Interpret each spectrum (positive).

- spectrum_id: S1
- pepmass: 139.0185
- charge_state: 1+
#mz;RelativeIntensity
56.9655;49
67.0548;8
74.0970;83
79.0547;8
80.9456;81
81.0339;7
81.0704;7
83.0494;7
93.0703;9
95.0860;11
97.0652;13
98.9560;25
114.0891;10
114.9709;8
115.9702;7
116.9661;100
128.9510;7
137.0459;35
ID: Reads as inorganic or metal-containing ion. (p = 0.80). Elutes at 2.2 min.

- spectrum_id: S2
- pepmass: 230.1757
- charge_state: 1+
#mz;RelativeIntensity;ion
55.0550;17;C4H7+
56.9655;14;
57.0343;10;C3H5O+
67.0549;19;C5H7+
69.0705;18;C5H9+
70.0657;15;C4H8N+
72.0813;22;C4H10N+
79.0548;13;C6H7+
81.0704;20;C6H9+
86.0970;11;C5H12N+
91.0546;17;C7H7+
93.0702;12;C7H9+
95.0860;12;C7H11+
127.0325;15;
166.1593;12;C11H20N+ loss of CH2O2 + H2O
184.1696;100;C11H22NO+ loss of CH2O2
228.2324;12;
230.1743;23;C12H24NO3+ precursor
ID: Likely formula C12H23NO3 ([M+H]+, ion C12H24NO3+). (p = 0.78). Elutes at 2.3 min.

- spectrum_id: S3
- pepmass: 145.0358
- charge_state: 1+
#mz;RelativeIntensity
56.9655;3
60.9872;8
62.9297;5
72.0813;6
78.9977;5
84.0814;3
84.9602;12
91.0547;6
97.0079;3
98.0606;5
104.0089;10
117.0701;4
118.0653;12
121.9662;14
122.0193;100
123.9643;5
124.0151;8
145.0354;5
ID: Not annotated. Elutes at 2.3 min.

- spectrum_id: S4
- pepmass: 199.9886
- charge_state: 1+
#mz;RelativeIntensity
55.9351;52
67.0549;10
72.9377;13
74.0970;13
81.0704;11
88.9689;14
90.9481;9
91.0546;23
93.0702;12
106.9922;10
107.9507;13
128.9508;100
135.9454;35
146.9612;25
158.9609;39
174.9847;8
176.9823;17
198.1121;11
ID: Reads as inorganic or metal-containing ion. (p = 0.80). Elutes at 2.2 min.

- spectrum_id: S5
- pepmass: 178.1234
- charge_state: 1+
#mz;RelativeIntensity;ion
55.9352;17;
56.9655;28;
58.0659;27;C3H8N+
76.0222;11;
79.0548;11;C6H7+ loss of C5H9NO
84.9602;13;
88.0220;10;
91.0546;59;C7H7+ loss of C4H9NO
95.0861;10;C7H11+ loss of C4H5NO
105.0702;17;C8H9+ loss of C3H7NO
117.0701;10;C9H9+ loss of C2H7NO
119.0493;66;C8H7O+ loss of C3H9N
119.0856;9;C9H11+ loss of C2H5NO
128.9508;34;
133.0648;12;C9H9O+ loss of C2H7N
135.9453;13;
155.9750;11;
178.1223;100;C11H16NO+ precursor
ID: Best ion formula, uncertain: C11H16NO+. A better scan would help confirm this. (p = 0.88). Elutes at 2.2 min.

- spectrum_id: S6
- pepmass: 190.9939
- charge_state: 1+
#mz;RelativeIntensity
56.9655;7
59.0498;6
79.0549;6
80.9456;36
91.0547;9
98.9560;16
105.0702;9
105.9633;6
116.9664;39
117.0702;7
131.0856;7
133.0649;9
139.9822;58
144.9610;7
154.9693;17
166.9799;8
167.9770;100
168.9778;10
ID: Reads as inorganic or metal-containing ion. (p = 0.80). Elutes at 2.2 min.

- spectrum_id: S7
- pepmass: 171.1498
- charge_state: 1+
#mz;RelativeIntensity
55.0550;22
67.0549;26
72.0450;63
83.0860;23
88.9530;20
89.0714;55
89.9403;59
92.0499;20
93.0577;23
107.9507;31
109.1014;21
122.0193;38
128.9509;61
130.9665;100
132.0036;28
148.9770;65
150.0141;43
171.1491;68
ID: Best ion formula, uncertain: C9H19N2O+. A better scan would help confirm this. Elutes at 2.2 min.

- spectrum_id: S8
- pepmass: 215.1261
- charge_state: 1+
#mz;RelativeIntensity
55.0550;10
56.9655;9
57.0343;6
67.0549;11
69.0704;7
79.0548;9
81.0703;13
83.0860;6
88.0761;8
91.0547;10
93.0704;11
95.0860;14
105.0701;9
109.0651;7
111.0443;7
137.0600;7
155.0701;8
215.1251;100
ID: Small ions: 111.0443 C6H7O2+, 109.0651 C7H9O+. Elutes at 2.2 min.

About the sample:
Source: Mus musculus
MS platform: Q Exactive
Material: heart slices
Latitude and longitude as deposited: 35.19 N, 97.44 W
Extract: methanol-water (1:1)
Method: C8 column, positive mode, Q Exactive
Title: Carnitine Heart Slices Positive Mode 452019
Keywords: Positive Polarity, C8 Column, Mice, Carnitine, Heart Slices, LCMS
